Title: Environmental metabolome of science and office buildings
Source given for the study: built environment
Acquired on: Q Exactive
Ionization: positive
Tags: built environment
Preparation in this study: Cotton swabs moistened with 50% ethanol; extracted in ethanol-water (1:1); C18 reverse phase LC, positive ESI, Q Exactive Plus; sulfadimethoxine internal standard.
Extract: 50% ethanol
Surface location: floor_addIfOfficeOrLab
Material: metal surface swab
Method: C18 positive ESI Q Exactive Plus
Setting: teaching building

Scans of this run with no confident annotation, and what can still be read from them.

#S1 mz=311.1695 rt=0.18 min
strong (>30%): 57.0701 [C4H9+] 73.0284 [C3H5O2+] 89.0596 [C4H9O2+] 95.0854 [C7H11+] 133.0854 [C6H13O3+]
medium (5-30%): 69.0700 [C5H9+] 71.0856 [C5H11+] 81.0698 [C6H9+] 83.0853 [C6H11+] 97.1009 [C7H13+] 99.0441 [C5H7O2+] 107.0855 [C8H11+] 121.1013 [C9H13+] 177.1121 [C8H17O4+]
Assignment: Likely formula C13H26O8 ([M+H]+, ion C13H27O8+). (p = 0.75).
Structure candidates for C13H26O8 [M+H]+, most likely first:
O=COCCOCCOCCOCCOCCOCCO: 0.48
O=C(O)CCOCCOCCOCCOCCOCCO: 0.04
other: 0.48

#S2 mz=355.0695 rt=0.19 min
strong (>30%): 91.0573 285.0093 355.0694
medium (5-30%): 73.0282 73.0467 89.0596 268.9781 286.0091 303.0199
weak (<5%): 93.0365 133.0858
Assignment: Reads as siloxane background ion. (p = 0.95)

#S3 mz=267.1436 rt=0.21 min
strong (>30%): 57.0702 [C4H9+] 71.0856 [C5H11+] 73.0284 [C3H5O2+] 81.0698 [C6H9+] 89.0597 [C4H9O2+] 95.0856 [C7H11+] 99.0441 [C5H7O2+] 109.1011 [C8H13+] 133.0858 [C6H13O3+] 209.1167 249.1475
medium (5-30%): 69.0698 [C5H9+] 83.0854 [C6H11+] 125.0594 [C7H9O2+]
Assignment: Likely formula C11H22O7 ([M+H]+, ion C11H23O7+). (p = 0.76).
Structure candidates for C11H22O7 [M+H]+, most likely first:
O=COCCOCCOCCOCCOCCO (in silico): 0.20
other: 0.80

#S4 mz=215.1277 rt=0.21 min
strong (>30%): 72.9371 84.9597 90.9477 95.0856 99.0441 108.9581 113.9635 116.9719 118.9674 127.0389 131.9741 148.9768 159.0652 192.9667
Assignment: Neutral losses: C4H8 to 159.0652. Low-mass fragments fit 159.0652 C7H11O4+, 127.0389 C6H7O3+, 99.0441 C5H7O2+, 95.0856 C7H11+.

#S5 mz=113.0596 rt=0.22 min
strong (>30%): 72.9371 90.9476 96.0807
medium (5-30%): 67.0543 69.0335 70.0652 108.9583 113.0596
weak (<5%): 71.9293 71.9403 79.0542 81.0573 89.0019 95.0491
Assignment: Low-mass fragments fit 69.0335 C4H5O+, 67.0543 C5H7+.

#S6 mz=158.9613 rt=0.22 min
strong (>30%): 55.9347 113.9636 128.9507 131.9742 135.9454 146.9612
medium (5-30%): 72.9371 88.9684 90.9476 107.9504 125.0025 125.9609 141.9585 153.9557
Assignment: Reads as inorganic or metal-containing ion. (p = 0.80)

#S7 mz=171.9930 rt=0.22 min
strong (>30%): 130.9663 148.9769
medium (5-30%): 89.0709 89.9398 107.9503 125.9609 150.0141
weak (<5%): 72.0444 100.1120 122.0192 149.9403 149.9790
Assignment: Reads as inorganic or metal-containing ion. (p = 0.80)

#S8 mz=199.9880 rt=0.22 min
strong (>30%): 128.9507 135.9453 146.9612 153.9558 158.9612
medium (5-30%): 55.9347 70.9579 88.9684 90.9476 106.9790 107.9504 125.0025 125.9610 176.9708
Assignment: Reads as inorganic or metal-containing ion. (p = 0.80)

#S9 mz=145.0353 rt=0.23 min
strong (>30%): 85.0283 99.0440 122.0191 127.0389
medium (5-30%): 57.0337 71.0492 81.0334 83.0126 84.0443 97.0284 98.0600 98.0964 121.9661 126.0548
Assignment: Low-mass fragments fit 99.0440 C5H7O2+, 97.0284 C5H5O2+, 85.0283 C4H5O2+, 84.0443 C4H6NO+, 83.0126 C4H3O2+, 81.0334 C5H5O+, 71.0492 C4H7O+.

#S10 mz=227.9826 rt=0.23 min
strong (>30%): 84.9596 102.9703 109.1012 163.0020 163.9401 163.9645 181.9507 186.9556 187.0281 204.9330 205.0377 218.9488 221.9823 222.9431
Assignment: Reads as inorganic or metal-containing ion. A better scan would help confirm this. (p = 0.78)

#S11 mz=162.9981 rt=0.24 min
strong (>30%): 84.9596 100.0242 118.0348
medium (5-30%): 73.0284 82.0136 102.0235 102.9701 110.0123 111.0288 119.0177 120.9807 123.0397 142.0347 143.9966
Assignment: Unassigned.

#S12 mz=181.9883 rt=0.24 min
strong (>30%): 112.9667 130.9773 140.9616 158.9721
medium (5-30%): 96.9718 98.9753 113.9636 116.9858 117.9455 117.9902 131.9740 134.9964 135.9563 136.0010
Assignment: Reads as inorganic or metal-containing ion. (p = 0.80)

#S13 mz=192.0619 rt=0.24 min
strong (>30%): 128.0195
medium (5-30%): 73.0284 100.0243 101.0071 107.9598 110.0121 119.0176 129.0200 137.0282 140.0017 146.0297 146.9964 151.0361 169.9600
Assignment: Low-mass fragments fit 73.0284 C3H5O2+.

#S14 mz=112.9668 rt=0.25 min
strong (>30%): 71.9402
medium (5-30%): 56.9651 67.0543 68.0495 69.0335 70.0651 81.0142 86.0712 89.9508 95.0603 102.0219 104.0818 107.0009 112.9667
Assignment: Unassigned.

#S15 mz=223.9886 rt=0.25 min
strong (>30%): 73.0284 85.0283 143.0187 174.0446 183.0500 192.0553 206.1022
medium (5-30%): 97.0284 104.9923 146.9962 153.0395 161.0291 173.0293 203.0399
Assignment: Reads as inorganic or metal-containing ion. A better scan would help confirm this. (p = 0.78)

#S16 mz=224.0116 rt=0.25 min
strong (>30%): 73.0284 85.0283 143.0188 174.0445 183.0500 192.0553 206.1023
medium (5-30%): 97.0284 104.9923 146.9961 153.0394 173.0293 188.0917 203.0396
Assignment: Reads as inorganic or metal-containing ion. A better scan would help confirm this. (p = 0.78)

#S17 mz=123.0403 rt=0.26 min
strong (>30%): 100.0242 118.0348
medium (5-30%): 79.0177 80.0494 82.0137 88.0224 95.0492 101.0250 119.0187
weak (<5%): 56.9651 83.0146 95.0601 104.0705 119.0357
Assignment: Probably not a sample metabolite as such: magnesium adduct ion, MgC4H7N2O+. (p = 0.89)

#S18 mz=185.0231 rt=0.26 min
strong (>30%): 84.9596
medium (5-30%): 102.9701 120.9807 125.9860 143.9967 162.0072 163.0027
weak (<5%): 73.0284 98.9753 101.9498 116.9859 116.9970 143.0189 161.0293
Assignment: Probably not a sample metabolite as such: calcium adduct ion, CaC5H9N2O3+. (p = 0.72)

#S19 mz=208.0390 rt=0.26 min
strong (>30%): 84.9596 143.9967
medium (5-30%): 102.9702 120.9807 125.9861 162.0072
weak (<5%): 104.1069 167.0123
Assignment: Probably not a sample metabolite as such: calcium adduct ion, CaC7H10N3O2+. (p = 0.80)

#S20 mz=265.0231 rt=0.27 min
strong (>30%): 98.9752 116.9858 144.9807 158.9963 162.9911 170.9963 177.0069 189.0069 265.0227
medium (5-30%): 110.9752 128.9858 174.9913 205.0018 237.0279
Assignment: Probably not a sample metabolite as such: calcium adduct ion, CaC7H13O8+. (p = 0.97)

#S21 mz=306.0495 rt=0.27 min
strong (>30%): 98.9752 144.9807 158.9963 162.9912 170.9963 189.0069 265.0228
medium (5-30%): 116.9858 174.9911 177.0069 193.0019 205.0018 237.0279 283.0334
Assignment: Reads as metal adduct ion. (p = 0.81)

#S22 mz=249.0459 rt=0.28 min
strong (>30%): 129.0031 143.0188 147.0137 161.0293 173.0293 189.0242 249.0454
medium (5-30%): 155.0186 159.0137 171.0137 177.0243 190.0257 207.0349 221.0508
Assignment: Neutral losses: CO to 221.0508, C2H2O to 207.0349, C2H4O2 to 189.0242.

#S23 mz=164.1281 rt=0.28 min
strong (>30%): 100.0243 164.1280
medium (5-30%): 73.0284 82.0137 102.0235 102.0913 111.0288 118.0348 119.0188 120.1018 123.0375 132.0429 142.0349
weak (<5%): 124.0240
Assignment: Best ion formula, uncertain: C7H18NO3+.

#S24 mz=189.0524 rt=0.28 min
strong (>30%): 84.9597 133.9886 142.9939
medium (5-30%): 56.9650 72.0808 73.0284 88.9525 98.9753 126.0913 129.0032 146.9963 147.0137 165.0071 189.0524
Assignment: Low-mass fragments fit 73.0284 C3H5O2+, 72.0808 C4H10N+.

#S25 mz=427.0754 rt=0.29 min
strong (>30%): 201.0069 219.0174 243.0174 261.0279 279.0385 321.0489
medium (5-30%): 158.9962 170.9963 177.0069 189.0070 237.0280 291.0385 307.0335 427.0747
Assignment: No annotation.

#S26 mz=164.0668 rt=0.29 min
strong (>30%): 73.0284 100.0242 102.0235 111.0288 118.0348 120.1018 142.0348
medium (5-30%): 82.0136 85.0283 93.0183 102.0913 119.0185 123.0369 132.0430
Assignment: Low-mass fragments fit 85.0283 C4H5O2+, 73.0284 C3H5O2+.

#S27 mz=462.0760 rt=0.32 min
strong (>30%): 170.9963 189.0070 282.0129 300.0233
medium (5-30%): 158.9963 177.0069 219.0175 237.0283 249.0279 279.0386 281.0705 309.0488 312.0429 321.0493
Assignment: Neutral losses: C6H10O5 to 300.0233, C6H12O6 to 282.0129.

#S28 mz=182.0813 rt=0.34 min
strong (>30%): 113.9636 123.0440 [C7H7O2+] 128.0191 131.9742 136.0756 [C8H10NO+ tyrosine immonium] 165.0545 [C9H9O3+] 182.0809 [C9H12NO3+ precursor]
medium (5-30%): 87.0440 [C4H7O2+] 96.0443 [C5H6NO+] 112.9667 141.9584 158.9722 159.0130 159.9689
Assignment: [M+H]+ of C9H11NO3, probably Tyrosine, NC(Cc1ccc(O)cc1)C(=O)O. (p = 0.75).
Structure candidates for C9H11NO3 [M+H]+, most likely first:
Tyrosine, NC(Cc1ccc(O)cc1)C(=O)O: 0.75
other: 0.25

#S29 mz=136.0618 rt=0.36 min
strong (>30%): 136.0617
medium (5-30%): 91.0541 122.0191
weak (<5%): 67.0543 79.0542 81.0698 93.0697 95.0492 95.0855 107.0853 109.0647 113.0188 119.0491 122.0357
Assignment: Best ion formula, uncertain: C5H6N5+.
